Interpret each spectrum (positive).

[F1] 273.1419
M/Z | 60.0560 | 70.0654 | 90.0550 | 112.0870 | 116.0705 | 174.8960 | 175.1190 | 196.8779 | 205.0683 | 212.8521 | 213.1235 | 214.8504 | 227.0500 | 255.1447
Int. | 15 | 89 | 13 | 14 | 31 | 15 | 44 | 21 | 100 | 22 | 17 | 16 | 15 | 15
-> Best ion formula, uncertain: C10H22N2NaO5+. Another ion of the same compound would help confirm this. tR 0.3 min.

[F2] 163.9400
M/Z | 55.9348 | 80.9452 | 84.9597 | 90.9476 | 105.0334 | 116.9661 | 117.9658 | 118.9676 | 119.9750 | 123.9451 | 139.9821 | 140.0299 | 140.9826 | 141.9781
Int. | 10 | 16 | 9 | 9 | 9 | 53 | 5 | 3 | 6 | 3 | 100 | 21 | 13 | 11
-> Likely inorganic or metal-containing ion. tR 0.2 min.

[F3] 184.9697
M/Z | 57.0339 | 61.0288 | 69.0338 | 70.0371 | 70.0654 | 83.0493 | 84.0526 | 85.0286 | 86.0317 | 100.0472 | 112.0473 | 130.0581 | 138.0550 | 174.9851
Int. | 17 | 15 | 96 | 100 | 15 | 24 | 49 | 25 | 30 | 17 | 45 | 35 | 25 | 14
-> No formula scored well. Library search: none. tR 0.3 min.

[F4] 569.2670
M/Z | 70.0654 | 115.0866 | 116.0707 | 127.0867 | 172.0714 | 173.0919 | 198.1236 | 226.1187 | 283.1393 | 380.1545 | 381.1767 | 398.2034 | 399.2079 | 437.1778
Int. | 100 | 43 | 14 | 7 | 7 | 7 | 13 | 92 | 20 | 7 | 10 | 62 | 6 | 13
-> By mass alone: 173.0919 C7H13N2O3+, 172.0714 C6H10N3O3+, 127.0867 C6H11N2O+, 116.0707 C5H10NO2+, 115.0866 C5H11N2O+, 70.0654 C4H8N+. Tentative formulas, best first: C22H41N4O13+ 0.23. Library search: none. tR 0.4 min.

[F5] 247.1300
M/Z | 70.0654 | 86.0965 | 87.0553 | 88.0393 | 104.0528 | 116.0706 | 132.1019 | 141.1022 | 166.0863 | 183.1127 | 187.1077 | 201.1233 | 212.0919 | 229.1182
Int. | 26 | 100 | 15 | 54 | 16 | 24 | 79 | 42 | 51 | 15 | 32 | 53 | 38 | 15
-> [M+H]+ of C10H18N2O5; a weak lead is aspartylleucine, CC(C)CC(NC(=O)C(N)CC(=O)O)C(=O)O or something close to it. Class: Carboxylic acids and derivatives. tR 0.6 min.
Assigned peaks: 70.0654 C4H8N+; 86.0965 C5H12N+; 87.0553 C3H7N2O+; 88.0393 C3H6NO2+; 116.0706 C5H10NO2+; 132.1019 C6H14NO2+; 141.1022 C7H13N2O+; 166.0863 C9H12NO2+; 183.1127 C9H15N2O2+; 187.1077 C8H15N2O3+; 201.1233 C9H17N2O3+; 212.0919 C10H14NO4+; 229.1182 C10H17N2O4+
Candidates for C10H18N2O5 [M+H]+, with the chance of each: aspartylleucine, CC(C)CC(NC(=O)C(N)CC(=O)O)C(=O)O, p=64%; Asp-Ile, CCC(C)C(NC(=O)C(N)CC(=O)O)C(=O)O, p=8%; not listed, p=28%

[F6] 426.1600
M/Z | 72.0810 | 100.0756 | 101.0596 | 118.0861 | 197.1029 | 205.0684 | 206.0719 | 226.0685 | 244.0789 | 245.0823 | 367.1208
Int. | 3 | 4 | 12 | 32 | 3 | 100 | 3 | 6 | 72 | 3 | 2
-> By mass alone: 118.0861 C5H12NO2+, 101.0596 C5H9O2+. No formula scored well. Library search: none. tR 0.3 min.

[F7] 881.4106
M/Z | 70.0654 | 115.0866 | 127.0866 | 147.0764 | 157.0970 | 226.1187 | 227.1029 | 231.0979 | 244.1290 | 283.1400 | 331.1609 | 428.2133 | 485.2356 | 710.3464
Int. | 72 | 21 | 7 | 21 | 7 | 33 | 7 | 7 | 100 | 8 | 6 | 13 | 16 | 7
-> Ion C36H57N12O14+, likely [M+H]+ of C36H56N12O14; structure open. tR 0.5 min.
Assigned peaks: 70.0654 C4H8N+; 115.0866 C5H11N2O+; 127.0866 C6H11N2O+; 147.0764 C5H11N2O3+; 157.0970 C7H13N2O2+; 226.1187 C10H16N3O3+; 227.1029 C10H15N2O4+; 244.1290 C10H18N3O4+; 283.1400 C12H19N4O4+; 710.3464 C30H48N9O11+

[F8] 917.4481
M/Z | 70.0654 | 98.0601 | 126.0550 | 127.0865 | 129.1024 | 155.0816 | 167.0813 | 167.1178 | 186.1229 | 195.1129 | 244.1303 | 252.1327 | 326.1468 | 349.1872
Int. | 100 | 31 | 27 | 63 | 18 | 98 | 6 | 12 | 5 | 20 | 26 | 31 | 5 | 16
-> Ion C40H61N12O13+, likely [M+H]+ of C40H60N12O13; structure open. Class: Polypeptides. tR 0.6 min.
Assigned peaks: 70.0654 C4H8N+; 98.0601 C5H8NO+; 126.0550 C6H8NO2+; 127.0865 C6H11N2O+; 129.1024 C6H13N2O+; 155.0816 C7H11N2O2+; 167.0813 C8H11N2O2+; 167.1178 C9H15N2O+; 186.1229 C8H16N3O2+; 195.1129 C10H15N2O2+; 244.1303 C11H14N7+; 252.1327 C10H16N6O2+•

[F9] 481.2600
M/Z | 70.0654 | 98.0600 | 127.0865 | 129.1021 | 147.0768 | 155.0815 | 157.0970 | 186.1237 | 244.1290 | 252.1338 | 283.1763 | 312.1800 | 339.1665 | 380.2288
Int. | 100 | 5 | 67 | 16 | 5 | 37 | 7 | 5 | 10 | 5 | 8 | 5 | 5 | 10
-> By mass alone: 157.0970 C7H13N2O2+, 155.0815 C7H11N2O2+, 147.0768 C5H11N2O3+, 129.1021 C6H13N2O+, 127.0865 C6H11N2O+, 98.0600 C5H8NO+, 70.0654 C4H8N+. No formula scored well. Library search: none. tR 0.7 min.

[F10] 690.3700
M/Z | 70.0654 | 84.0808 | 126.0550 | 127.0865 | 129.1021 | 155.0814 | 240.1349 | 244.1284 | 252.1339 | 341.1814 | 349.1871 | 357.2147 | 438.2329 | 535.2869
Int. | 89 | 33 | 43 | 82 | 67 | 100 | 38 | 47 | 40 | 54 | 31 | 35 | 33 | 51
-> By mass alone: 155.0814 C7H11N2O2+, 129.1021 C6H13N2O+, 127.0865 C6H11N2O+, 126.0550 C6H8NO2+, 84.0808 C5H10N+, 70.0654 C4H8N+. No formula scored well. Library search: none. tR 0.7 min.

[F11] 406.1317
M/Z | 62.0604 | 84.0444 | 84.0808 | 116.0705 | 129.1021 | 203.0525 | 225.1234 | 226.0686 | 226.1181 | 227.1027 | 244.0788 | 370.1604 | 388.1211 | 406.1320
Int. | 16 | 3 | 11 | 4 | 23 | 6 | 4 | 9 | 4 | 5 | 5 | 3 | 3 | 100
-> Ion C14H25NNaO11+, likely [M+Na]+ of C14H25NO11; structure open. tR 0.3 min.
Assigned peaks: 62.0604 C2H8NO+; 84.0444 C4H6NO+; 84.0808 C5H10N+; 116.0705 C5H10NO2+; 203.0525 C6H12NaO6+; 226.0686 C8H13NNaO5+; 244.0788 C8H15NNaO6+; 388.1211 C14H23NNaO10+; 406.1320 precursor

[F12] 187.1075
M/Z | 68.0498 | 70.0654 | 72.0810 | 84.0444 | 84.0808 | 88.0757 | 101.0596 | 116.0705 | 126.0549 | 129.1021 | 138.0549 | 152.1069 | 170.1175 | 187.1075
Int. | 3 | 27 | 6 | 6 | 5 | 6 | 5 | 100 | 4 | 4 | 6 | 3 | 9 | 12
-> [M+H]+ of C8H14N2O3; probably Alanyl-proline, CC(N)C(=O)N1CCCC1C(=O)O or a near isomer. Class: Carboxylic acids and derivatives. tR 0.3 min.
Assigned peaks: 70.0654 C4H8N+; 72.0810 C4H10N+; 84.0444 C4H6NO+; 84.0808 C5H10N+; 88.0757 C4H10NO+; 101.0596 C5H9O2+; 116.0705 C5H10NO2+; 126.0549 C6H8NO2+; 129.1021 C6H13N2O+; 138.0549 C7H8NO2+; 187.1075 precursor
Candidates for C8H14N2O3 [M+H]+, with the chance of each: Alanyl-proline, CC(N)C(=O)N1CCCC1C(=O)O, p=71%; not listed, p=29%

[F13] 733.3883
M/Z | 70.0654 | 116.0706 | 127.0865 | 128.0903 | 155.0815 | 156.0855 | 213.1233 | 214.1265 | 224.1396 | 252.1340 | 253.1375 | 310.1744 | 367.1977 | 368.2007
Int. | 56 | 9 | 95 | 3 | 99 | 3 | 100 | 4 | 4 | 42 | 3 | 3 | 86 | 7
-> Ion C34H53N8O10+, likely [2M+H]+ of C17H26N4O5; structure open. Another ion of the same compound would help confirm this. tR 0.4 min.
Assigned peaks: 70.0654 C4H8N+; 116.0706 C5H10NO2+; 127.0865 C6H11N2O+; 155.0815 C7H11N2O2+; 213.1233 C10H17N2O3+; 252.1340 C12H18N3O3+

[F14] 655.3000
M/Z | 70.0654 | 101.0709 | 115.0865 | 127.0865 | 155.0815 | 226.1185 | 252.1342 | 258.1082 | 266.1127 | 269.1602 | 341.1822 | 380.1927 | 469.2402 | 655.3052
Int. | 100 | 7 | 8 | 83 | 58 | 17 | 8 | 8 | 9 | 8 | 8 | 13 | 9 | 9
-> By mass alone: 155.0815 C7H11N2O2+, 127.0865 C6H11N2O+, 115.0865 C5H11N2O+, 101.0709 C4H9N2O+, 70.0654 C4H8N+. No formula scored well. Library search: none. tR 0.4 min.

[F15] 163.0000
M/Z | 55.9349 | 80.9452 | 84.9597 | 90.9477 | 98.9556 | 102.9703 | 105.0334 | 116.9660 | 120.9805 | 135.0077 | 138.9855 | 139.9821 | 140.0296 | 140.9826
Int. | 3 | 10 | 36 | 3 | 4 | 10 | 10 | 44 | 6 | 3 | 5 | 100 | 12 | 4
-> Likely inorganic or metal-containing ion. tR 0.1 min.

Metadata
Organism: Homo sapiens
Mass spectrometer: Q Exactive
Preparation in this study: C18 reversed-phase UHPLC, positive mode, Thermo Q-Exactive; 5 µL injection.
Sample metadata: method: C18 reversed-phase, positive mode, Q Exactive; time: waking
Dataset: SEED - - part 1 Jan 2018
Repository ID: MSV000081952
